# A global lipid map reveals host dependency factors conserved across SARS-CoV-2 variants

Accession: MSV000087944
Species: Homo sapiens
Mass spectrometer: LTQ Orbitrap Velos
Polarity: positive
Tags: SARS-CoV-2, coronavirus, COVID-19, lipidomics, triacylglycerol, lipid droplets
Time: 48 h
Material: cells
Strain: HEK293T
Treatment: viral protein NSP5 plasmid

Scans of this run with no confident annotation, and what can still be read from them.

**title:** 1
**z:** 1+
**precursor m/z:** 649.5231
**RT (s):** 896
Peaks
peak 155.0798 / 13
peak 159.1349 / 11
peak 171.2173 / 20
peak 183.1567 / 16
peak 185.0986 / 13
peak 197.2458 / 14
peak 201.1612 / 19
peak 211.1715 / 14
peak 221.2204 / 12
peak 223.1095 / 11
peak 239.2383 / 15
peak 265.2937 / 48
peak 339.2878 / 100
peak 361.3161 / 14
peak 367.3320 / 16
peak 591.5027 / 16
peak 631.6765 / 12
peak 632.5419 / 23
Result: Ion formula probably C43H69O4+. A better scan would help confirm this. Some main peaks are unassigned, so the spectrum may be mixed.

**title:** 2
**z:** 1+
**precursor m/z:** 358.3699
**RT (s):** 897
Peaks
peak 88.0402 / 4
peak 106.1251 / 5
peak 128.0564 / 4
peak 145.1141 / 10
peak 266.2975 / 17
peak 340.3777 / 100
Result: Ion formula probably C22H48NO2+.

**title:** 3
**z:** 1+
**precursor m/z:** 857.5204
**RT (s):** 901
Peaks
peak 282.9837 / 100 [C5H9NaO10P+]
peak 575.5295 / 36 [C34H71O6+]
peak 597.5109 / 45
peak 615.5253 / 6
peak 671.5668 / 7
peak 672.6153 / 7
peak 769.5326 / 5
Result: Ion C43H79NaO13P+, likely [M+Na]+ of C43H79O13P; structure open. A better scan would help confirm this. Estimated probability 0.71.

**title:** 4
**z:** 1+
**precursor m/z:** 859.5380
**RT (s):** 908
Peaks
peak 269.2015 / 4
peak 283.0157 / 70
peak 283.9977 / 17
peak 284.9959 / 6
peak 313.2679 / 7
peak 343.3810 / 8
peak 575.7037 / 7
peak 576.6445 / 21
peak 577.6364 / 8
peak 597.5661 / 5
peak 598.5774 / 22
peak 599.5234 / 100 [C43H67O+]
peak 616.5237 / 5
Result: Ion C45H80O13P+, likely [M+H]+ of C45H79O13P; structure open. A better scan would help confirm this. Estimated probability 0.72.

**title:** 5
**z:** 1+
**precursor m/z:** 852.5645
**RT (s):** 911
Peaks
peak 184.0771 / 56 [C12H10NO+]
peak 286.9810 / 100 [C6H8O11P+]
peak 551.5522 / 11
peak 568.3376 / 11
peak 577.5217 / 11 [C37H69O4+]
peak 578.6195 / 13
peak 579.5084 / 32
peak 597.4035 / 15 [C33H57O9+]
peak 611.4698 / 11 [C32H68O8P+]
peak 691.3925 / 15
peak 765.5010 / 66 [C42H72NO9P+•]
peak 766.3806 / 13
peak 770.4093 / 11
peak 792.5680 / 23
peak 816.4469 / 20
peak 817.3808 / 12
peak 834.6442 / 36
peak 835.6127 / 10
Result: Ion formula probably C43H83NO13P+. Another ion of the same compound would help confirm this. Estimated probability 0.72.

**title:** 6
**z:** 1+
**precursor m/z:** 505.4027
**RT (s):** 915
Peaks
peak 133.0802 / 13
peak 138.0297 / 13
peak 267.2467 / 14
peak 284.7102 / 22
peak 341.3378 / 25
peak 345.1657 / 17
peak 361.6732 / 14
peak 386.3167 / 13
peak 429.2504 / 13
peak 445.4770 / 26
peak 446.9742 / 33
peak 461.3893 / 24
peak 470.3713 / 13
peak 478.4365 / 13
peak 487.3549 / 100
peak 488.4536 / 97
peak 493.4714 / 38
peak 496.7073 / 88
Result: Ion formula probably C30H53N2O4+. A better scan would help confirm this. Some main peaks are unassigned, so the spectrum may be mixed.

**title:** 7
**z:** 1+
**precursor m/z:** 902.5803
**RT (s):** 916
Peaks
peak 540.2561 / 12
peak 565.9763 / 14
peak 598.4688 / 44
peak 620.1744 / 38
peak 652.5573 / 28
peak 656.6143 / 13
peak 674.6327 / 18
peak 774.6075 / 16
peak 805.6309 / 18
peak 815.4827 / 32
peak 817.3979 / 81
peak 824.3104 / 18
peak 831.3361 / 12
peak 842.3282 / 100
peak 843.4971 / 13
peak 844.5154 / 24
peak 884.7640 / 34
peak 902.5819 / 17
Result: Ion formula probably C47H85NO13P+. A better scan would help confirm this. Some main peaks are unassigned, so the spectrum may be mixed.

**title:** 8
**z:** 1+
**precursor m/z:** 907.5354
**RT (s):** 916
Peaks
peak 282.9572 / 23
peak 625.4387 / 10 [C37H63NaO4P+]
peak 647.5039 / 100
Result: Ion C47H81NaO13P+, likely [M+Na]+ of C47H81O13P; structure open. Class: Glycerophospholipids. A better scan would help confirm this. Estimated probability 0.91.

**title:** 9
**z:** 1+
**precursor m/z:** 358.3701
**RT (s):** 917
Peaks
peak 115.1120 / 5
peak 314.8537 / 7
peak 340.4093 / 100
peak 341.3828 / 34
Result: Ion formula C22H48NO2+; adduct and structure open.

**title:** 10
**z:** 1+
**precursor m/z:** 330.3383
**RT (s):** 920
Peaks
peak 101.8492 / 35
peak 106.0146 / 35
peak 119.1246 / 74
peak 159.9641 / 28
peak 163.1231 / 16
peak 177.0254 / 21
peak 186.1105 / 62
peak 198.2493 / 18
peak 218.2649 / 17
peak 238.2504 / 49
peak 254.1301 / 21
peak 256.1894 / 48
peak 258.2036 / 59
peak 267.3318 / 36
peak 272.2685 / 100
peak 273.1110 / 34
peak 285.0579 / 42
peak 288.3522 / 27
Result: Ion formula probably C20H44NO2+. Some main peaks are unassigned, so the spectrum may be mixed.

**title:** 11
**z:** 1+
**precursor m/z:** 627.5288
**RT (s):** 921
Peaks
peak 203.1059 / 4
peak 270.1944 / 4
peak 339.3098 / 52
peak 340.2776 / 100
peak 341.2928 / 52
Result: Ion formula probably C41H69O4+. The selected precursor is its M+2 isotope peak.

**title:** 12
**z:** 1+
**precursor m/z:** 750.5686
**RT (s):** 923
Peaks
peak 184.0262 / 38
peak 478.3293 / 48
peak 496.3428 / 100 [C24H51NO7P+]
peak 732.6619 / 6
Result: Ion C40H81NO9P+, likely [M+H]+ of C40H80NO9P; structure open. Class: Glycerophospholipids. A better scan would help confirm this. Estimated probability 0.78.

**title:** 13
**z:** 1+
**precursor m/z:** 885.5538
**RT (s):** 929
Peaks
peak 283.0771 / 4 [C20H11O2+]
peak 339.3110 / 8
peak 603.3999 / 5
peak 625.4643 / 100 [C36H66O6P+]
peak 630.2854 / 5
peak 731.6013 / 5
peak 741.4891 / 29 [C44H70O7P+]
peak 800.5157 / 9
peak 827.6174 / 5
peak 854.4497 / 40
peak 867.5687 / 7
Result: A weak lead: PI 38:5, C47H81O13P, [M+H]+. A better scan would help confirm this. Estimated probability 0.69.

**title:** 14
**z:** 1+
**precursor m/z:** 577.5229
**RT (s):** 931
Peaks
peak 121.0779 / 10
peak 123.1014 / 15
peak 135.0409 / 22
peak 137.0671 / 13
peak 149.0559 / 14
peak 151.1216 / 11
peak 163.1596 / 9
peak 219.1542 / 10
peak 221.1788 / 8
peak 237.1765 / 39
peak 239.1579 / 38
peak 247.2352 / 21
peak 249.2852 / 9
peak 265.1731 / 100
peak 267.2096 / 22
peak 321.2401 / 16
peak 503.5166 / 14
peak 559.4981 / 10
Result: Ion formula C37H69O4+; adduct and structure open. A better scan would help confirm this. Some main peaks are unassigned, so the spectrum may be mixed.

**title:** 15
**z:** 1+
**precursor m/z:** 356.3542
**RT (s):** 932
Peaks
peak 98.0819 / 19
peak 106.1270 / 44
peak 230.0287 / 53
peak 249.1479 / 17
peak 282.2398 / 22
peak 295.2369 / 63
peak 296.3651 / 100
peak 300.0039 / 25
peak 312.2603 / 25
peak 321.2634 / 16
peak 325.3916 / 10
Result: Ion formula probably C22H46NO2+. Some main peaks are unassigned, so the spectrum may be mixed.

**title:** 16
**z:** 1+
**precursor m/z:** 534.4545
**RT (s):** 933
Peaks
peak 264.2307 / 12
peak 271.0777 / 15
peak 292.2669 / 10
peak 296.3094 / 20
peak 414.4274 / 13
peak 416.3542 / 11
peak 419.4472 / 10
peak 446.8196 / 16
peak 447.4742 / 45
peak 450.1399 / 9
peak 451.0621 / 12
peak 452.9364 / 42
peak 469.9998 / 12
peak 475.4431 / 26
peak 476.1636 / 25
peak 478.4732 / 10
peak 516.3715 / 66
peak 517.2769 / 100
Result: Ion formula probably C33H60NO4+. A better scan would help confirm this. Some main peaks are unassigned, so the spectrum may be mixed.

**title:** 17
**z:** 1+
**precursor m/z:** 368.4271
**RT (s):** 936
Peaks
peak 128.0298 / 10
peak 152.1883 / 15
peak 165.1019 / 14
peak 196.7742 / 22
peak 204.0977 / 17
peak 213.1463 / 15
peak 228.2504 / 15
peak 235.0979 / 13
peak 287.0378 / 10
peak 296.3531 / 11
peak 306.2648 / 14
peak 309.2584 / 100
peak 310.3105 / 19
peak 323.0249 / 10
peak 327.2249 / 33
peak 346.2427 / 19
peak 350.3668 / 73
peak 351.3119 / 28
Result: Ion formula probably C25H54N+. Some main peaks are unassigned, so the spectrum may be mixed.

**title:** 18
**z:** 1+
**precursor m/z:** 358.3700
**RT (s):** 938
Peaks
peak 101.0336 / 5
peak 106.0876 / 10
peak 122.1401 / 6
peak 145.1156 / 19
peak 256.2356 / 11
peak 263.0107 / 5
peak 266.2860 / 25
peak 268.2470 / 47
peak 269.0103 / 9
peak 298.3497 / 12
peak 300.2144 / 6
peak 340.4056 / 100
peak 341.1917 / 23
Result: Ion formula probably C22H48NO2+.

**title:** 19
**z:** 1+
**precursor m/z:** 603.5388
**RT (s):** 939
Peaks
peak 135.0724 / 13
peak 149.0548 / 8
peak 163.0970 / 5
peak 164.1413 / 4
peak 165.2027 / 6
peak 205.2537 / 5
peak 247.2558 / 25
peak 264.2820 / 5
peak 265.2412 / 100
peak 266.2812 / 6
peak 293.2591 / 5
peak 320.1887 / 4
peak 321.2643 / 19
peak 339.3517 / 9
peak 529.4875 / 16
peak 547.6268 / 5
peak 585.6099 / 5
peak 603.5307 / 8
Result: Ion formula C39H71O4+; adduct and structure open. A better scan would help confirm this. Some main peaks are unassigned, so the spectrum may be mixed.

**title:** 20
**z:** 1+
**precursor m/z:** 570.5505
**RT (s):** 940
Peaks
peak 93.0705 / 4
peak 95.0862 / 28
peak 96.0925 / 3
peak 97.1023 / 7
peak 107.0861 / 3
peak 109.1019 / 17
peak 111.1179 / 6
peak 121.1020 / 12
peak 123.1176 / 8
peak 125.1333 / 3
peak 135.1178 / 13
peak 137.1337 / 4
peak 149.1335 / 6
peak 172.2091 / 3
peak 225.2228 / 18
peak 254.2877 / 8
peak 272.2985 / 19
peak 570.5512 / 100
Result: By mass alone: 149.1335 C11H17+, 137.1337 C10H17+, 135.1178 C10H15+, 125.1333 C9H17+, 123.1176 C9H15+, 121.1020 C9H13+, 111.1179 C8H15+, 109.1019 C8H13+, 107.0861 C8H11+, 97.1023 C7H13+, 95.0862 C7H11+, 93.0705 C7H9+. No confident formula. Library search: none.

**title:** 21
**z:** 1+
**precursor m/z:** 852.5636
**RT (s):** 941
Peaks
peak 283.0027 / 100 [C11H8O7P+]
peak 570.5221 / 34
peak 592.5604 / 32
peak 610.4501 / 7
Result: Ion formula probably C43H83NO13P+. A better scan would help confirm this. Estimated probability 0.69.

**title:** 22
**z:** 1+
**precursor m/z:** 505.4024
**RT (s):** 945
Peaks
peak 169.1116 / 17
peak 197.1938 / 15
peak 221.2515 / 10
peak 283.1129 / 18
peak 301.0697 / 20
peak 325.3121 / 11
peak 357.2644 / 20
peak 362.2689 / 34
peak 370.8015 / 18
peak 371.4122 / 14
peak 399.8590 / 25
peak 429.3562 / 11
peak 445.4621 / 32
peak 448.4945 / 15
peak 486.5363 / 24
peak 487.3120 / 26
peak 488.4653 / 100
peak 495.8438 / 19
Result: Ion formula probably C30H53N2O4+. A better scan would help confirm this. Some main peaks are unassigned, so the spectrum may be mixed.

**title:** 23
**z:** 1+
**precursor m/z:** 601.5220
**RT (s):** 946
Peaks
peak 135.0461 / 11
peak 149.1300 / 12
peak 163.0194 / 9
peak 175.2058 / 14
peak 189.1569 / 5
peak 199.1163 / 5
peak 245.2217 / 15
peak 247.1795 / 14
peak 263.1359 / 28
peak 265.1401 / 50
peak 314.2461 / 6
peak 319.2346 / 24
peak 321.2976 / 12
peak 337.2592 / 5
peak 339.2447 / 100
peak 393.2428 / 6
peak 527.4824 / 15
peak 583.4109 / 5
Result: Ion formula probably C39H69O4+. Some main peaks are unassigned, so the spectrum may be mixed.

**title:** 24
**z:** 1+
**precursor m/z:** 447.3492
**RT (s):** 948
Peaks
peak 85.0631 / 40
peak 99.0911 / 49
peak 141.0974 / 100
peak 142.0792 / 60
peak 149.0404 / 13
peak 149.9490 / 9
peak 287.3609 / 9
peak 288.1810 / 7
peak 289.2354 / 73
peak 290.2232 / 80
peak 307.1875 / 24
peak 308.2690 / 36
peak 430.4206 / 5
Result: Ion formula probably C28H47O4+. A better scan would help confirm this.

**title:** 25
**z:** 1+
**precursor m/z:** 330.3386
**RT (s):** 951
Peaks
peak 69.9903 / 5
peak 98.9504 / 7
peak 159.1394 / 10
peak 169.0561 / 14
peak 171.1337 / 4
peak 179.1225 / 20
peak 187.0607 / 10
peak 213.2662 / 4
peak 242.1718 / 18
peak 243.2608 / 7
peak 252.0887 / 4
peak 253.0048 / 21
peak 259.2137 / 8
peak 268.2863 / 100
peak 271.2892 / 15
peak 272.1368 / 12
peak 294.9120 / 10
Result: Ion formula probably C20H44NO2+. Some main peaks are unassigned, so the spectrum may be mixed.
